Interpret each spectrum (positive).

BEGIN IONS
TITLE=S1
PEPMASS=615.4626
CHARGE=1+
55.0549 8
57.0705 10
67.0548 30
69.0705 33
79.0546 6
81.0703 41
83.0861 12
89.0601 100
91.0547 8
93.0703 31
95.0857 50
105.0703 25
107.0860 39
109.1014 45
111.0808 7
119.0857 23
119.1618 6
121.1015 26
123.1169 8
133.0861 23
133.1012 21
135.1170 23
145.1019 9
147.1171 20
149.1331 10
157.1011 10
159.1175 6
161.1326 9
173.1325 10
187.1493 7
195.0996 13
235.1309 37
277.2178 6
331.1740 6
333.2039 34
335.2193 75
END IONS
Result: By mass alone: 173.1325 C13H17+, 161.1326 C12H17+, 159.1175 C12H15+, 157.1011 C12H13+, 149.1331 C11H17+, 145.1019 C11H13+, 123.1169 C9H15+, 119.0857 C9H11+, 111.0808 C7H11O+, 109.1014 C8H13+, 107.0860 C8H11+, 105.0703 C8H9+, 95.0857 C7H11+, 93.0703 C7H9+, 91.0547 C7H7+, 89.0601 C4H9O2+, 83.0861 C6H11+, 81.0703 C6H9+, 79.0546 C6H7+, 69.0705 C5H9+, 67.0548 C5H7+, 57.0705 C4H9+, 55.0549 C4H7+. Commonly read as 89.0601 (polyethylene glycol unit), though other structures fit. No formula scored well. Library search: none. tR 507 s.

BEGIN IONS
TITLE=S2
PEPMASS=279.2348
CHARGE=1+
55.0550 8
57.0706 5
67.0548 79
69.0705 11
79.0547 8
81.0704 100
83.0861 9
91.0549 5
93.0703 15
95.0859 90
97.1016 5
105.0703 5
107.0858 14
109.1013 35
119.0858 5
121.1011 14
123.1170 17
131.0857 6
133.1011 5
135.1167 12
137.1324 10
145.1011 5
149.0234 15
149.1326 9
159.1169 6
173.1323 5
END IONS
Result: By mass alone: 79.0547 C6H7+, 69.0705 C5H9+, 67.0548 C5H7+, 57.0706 C4H9+, 55.0550 C4H7+. No formula scored well. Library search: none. tR 507 s.

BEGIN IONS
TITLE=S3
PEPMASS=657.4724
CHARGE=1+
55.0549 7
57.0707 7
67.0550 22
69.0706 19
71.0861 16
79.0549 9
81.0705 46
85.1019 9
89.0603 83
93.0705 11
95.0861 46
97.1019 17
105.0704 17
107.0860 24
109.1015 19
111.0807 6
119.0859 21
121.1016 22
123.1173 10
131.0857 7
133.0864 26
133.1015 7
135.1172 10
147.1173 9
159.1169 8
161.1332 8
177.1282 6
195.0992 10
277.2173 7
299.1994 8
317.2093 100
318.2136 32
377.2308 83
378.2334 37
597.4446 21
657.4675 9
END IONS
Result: By mass alone: 161.1332 C12H17+, 159.1169 C12H15+, 131.0857 C10H11+, 123.1173 C9H15+, 119.0859 C9H11+, 111.0807 C7H11O+, 109.1015 C8H13+, 107.0860 C8H11+, 105.0704 C8H9+, 97.1019 C7H13+, 95.0861 C7H11+, 93.0705 C7H9+, 89.0603 C4H9O2+, 85.1019 C6H13+, 81.0705 C6H9+, 79.0549 C6H7+, 71.0861 C5H11+, 69.0706 C5H9+, 67.0550 C5H7+, 57.0707 C4H9+, 55.0549 C4H7+. Commonly read as 89.0603 (polyethylene glycol unit), though other structures fit. No formula scored well. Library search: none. tR 508 s.

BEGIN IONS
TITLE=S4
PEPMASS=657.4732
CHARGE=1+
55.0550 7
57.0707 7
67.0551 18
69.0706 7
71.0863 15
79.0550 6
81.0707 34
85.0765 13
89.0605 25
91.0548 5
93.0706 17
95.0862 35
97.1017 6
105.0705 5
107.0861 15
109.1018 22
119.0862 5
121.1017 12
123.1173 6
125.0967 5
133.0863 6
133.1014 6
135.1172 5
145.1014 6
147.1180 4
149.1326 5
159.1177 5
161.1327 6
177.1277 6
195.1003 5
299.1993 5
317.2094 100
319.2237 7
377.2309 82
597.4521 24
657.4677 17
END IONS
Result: By mass alone: 161.1327 C12H17+, 149.1326 C11H17+, 145.1014 C11H13+, 125.0967 C8H13O+, 123.1173 C9H15+, 109.1018 C8H13+, 107.0861 C8H11+, 105.0705 C8H9+, 97.1017 C7H13+, 95.0862 C7H11+, 93.0706 C7H9+, 91.0548 C7H7+, 89.0605 C4H9O2+, 85.0765 C4H9N2+, 81.0707 C6H9+, 79.0550 C6H7+, 71.0863 C5H11+, 69.0706 C5H9+, 67.0551 C5H7+, 57.0707 C4H9+, 55.0550 C4H7+. Commonly read as 89.0605 (polyethylene glycol unit), though other structures fit. No formula scored well. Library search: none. tR 509 s.

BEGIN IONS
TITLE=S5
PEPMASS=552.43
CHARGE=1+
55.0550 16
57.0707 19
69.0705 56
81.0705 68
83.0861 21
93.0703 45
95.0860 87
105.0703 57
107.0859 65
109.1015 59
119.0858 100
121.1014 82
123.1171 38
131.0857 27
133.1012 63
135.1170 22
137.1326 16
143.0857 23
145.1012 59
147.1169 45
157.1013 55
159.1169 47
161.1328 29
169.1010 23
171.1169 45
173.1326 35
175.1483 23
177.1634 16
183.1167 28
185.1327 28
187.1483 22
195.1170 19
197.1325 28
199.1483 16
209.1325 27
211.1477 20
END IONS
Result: By mass alone: 173.1326 C13H17+, 171.1169 C13H15+, 169.1010 C13H13+, 161.1328 C12H17+, 159.1169 C12H15+, 157.1013 C12H13+, 145.1012 C11H13+, 143.0857 C11H11+, 137.1326 C10H17+, 131.0857 C10H11+, 123.1171 C9H15+, 119.0858 C9H11+, 109.1015 C8H13+, 107.0859 C8H11+, 105.0703 C8H9+, 95.0860 C7H11+, 93.0703 C7H9+, 83.0861 C6H11+, 81.0705 C6H9+, 69.0705 C5H9+, 57.0707 C4H9+, 55.0550 C4H7+. No formula scored well. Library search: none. tR 509 s.

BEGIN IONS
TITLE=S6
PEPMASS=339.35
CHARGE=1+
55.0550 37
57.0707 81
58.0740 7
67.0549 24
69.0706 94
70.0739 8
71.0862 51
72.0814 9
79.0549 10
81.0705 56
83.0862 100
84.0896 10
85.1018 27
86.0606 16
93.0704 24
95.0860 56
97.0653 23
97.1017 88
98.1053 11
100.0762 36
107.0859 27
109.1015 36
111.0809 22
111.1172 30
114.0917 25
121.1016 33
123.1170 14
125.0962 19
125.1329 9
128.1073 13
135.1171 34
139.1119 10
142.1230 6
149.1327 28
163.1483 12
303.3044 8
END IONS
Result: By mass alone: 128.1073 C7H14NO+, 125.1329 C9H17+, 123.1170 C9H15+, 114.0917 C6H12NO+, 111.1172 C8H15+, 111.0809 C7H11O+, 109.1015 C8H13+, 107.0859 C8H11+, 100.0762 C5H10NO+, 97.1017 C7H13+, 97.0653 C6H9O+, 95.0860 C7H11+, 93.0704 C7H9+, 86.0606 C4H8NO+, 85.1018 C6H13+, 83.0862 C6H11+, 81.0705 C6H9+, 79.0549 C6H7+, 72.0814 C4H10N+, 71.0862 C5H11+, 69.0706 C5H9+, 67.0549 C5H7+, 57.0707 C4H9+, 55.0550 C4H7+. No formula scored well. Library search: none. tR 509 s.

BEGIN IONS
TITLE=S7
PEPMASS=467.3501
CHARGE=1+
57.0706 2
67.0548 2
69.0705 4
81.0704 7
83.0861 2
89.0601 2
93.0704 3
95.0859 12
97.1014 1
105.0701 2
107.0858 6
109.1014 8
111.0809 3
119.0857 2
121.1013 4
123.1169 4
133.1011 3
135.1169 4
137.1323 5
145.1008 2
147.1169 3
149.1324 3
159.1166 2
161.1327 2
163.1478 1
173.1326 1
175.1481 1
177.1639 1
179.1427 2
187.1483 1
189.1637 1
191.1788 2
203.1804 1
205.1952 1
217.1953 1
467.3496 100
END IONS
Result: By mass alone: 173.1326 C13H17+, 163.1478 C12H19+, 161.1327 C12H17+, 159.1166 C12H15+, 149.1324 C11H17+, 145.1008 C11H13+, 137.1323 C10H17+, 123.1169 C9H15+, 119.0857 C9H11+, 111.0809 C7H11O+, 109.1014 C8H13+, 107.0858 C8H11+, 105.0701 C8H9+, 97.1014 C7H13+, 95.0859 C7H11+, 93.0704 C7H9+, 89.0601 C4H9O2+, 83.0861 C6H11+, 81.0704 C6H9+, 69.0705 C5H9+, 67.0548 C5H7+, 57.0706 C4H9+. No formula scored well. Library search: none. tR 510 s.

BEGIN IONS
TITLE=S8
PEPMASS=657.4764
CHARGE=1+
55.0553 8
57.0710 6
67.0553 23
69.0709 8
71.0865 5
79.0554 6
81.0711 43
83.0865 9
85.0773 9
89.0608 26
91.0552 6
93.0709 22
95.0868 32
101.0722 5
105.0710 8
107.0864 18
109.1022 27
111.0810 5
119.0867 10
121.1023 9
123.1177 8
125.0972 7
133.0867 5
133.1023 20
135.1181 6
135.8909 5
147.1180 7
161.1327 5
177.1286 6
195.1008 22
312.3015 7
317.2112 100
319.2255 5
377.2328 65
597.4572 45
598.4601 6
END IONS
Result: By mass alone: 161.1327 C12H17+, 125.0972 C8H13O+, 123.1177 C9H15+, 111.0810 C7H11O+, 109.1022 C8H13+, 107.0864 C8H11+, 93.0709 C7H9+, 91.0552 C7H7+, 83.0865 C6H11+, 71.0865 C5H11+, 69.0709 C5H9+. No formula scored well. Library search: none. tR 512 s.

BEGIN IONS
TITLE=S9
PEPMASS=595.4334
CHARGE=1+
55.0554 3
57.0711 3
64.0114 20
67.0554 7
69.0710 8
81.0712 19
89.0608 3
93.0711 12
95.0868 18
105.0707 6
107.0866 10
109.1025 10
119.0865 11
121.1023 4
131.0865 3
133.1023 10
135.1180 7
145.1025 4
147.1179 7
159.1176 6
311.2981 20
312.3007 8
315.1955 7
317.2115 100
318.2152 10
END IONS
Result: By mass alone: 159.1176 C12H15+, 119.0865 C9H11+, 107.0866 C8H11+, 105.0707 C8H9+. No formula scored well. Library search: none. tR 513 s.

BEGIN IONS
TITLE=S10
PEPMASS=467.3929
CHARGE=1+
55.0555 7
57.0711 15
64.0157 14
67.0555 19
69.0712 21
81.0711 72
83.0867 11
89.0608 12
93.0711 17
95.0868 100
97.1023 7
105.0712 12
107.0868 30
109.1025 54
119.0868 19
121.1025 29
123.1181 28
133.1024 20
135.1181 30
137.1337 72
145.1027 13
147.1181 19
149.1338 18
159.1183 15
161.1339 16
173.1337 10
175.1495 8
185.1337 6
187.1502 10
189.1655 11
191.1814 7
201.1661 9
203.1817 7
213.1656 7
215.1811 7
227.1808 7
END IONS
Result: By mass alone: 173.1337 C13H17+, 89.0608 C4H9O2+. No formula scored well. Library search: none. tR 513 s.

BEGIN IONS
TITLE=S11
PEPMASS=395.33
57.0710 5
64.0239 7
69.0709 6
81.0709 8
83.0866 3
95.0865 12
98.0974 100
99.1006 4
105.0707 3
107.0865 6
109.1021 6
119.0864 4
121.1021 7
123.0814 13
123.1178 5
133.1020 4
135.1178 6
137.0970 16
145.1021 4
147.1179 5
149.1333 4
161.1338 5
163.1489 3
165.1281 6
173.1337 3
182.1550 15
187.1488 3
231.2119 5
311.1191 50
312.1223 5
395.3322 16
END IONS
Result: By mass alone: 165.1281 C11H17O+, 137.0970 C9H13O+, 123.1178 C9H15+, 123.0814 C8H11O+, 109.1021 C8H13+, 107.0865 C8H11+, 98.0974 C6H12N+, 95.0865 C7H11+, 81.0709 C6H9+. No formula scored well. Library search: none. tR 514 s.

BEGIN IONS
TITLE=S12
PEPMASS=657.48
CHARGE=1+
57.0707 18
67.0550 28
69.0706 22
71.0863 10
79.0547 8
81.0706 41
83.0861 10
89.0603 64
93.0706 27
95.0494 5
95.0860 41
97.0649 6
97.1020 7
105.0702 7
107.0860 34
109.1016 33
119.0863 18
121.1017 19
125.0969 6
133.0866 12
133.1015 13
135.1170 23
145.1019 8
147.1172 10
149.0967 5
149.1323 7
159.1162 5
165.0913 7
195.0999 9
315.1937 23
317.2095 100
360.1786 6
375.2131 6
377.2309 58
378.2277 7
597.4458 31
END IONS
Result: By mass alone: 149.1323 C11H17+, 149.0967 C10H13O+, 145.1019 C11H13+, 125.0969 C8H13O+, 119.0863 C9H11+, 109.1016 C8H13+, 107.0860 C8H11+, 105.0702 C8H9+, 97.1020 C7H13+, 95.0860 C7H11+, 93.0706 C7H9+, 89.0603 C4H9O2+, 83.0861 C6H11+, 81.0706 C6H9+, 79.0547 C6H7+, 71.0863 C5H11+, 69.0706 C5H9+, 67.0550 C5H7+, 57.0707 C4H9+. Commonly read as 89.0603 (polyethylene glycol unit), though other structures fit. No formula scored well. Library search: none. tR 515 s.

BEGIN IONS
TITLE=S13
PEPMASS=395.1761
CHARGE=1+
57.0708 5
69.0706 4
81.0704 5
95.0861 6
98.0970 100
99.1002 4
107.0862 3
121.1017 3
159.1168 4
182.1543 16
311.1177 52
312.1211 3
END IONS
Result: By mass alone: 98.0970 C6H12N+, 95.0861 C7H11+, 81.0704 C6H9+. No formula scored well. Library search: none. tR 515 s.

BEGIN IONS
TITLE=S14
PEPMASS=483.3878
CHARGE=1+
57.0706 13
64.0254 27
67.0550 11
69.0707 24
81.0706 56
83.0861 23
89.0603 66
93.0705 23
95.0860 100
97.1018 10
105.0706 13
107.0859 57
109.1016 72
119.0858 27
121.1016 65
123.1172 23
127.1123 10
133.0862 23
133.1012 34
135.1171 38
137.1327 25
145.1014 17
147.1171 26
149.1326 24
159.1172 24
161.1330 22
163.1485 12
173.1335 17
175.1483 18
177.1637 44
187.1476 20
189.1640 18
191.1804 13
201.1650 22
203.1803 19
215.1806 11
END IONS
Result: By mass alone: 173.1335 C13H17+, 163.1485 C12H19+, 161.1330 C12H17+, 159.1172 C12H15+, 149.1326 C11H17+, 145.1014 C11H13+, 137.1327 C10H17+, 127.1123 C8H15O+, 123.1172 C9H15+, 119.0858 C9H11+, 109.1016 C8H13+, 107.0859 C8H11+, 105.0706 C8H9+, 97.1018 C7H13+, 95.0860 C7H11+, 93.0705 C7H9+, 89.0603 C4H9O2+, 83.0861 C6H11+, 81.0706 C6H9+, 69.0707 C5H9+, 67.0550 C5H7+, 57.0706 C4H9+. Commonly read as 89.0603 (polyethylene glycol unit), though other structures fit. No formula scored well. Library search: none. tR 516 s.

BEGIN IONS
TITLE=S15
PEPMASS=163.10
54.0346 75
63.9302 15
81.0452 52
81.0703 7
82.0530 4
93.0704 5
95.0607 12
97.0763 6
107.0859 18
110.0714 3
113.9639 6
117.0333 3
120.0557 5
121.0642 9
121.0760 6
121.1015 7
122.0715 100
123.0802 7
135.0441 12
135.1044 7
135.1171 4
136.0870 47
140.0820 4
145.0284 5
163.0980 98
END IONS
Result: By mass alone: 107.0859 C8H11+, 95.0607 C5H7N2+, 93.0704 C7H9+, 81.0452 C4H5N2+, 54.0346 C3H4N+. No formula scored well. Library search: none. tR 516 s.

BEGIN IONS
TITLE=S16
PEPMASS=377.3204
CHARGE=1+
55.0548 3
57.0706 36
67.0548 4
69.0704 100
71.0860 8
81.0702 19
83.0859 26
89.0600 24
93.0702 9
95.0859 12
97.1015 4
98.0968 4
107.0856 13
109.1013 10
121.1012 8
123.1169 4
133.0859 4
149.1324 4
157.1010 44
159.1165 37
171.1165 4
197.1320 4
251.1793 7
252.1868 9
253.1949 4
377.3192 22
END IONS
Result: By mass alone: 159.1165 C12H15+, 157.1010 C12H13+, 109.1013 C8H13+, 107.0856 C8H11+, 95.0859 C7H11+, 93.0702 C7H9+, 89.0600 C4H9O2+, 83.0859 C6H11+, 81.0702 C6H9+, 71.0860 C5H11+, 69.0704 C5H9+, 57.0706 C4H9+. Commonly read as 89.0600 (polyethylene glycol unit), though other structures fit. No formula scored well. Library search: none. tR 519 s.

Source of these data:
Source: Euphorbiaceae
Acquired on: Q-Exactive Plus
Preparation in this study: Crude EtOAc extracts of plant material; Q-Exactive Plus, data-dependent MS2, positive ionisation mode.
Extract: ethyl acetate
Setting: New Caledonia
Method: Q-Exactive Plus, ddMS2, positive mode
Material: plant crude extract
Dataset: New Caledonian Euphorbiaceae part1
Accession: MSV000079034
